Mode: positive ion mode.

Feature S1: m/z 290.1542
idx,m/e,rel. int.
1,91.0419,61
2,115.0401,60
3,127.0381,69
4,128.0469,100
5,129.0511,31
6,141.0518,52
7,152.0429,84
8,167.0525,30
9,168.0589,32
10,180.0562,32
No annotation. Retention 100 s.

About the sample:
Species: Antarctic bacteria
Mass spectrometer: Agilent QTOF
Preparation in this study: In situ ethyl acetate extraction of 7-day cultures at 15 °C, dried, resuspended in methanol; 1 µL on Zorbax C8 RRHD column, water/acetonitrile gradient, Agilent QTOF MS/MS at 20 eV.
Medium: YES
Treatment: lipopolysaccharide (LPS)
Dataset: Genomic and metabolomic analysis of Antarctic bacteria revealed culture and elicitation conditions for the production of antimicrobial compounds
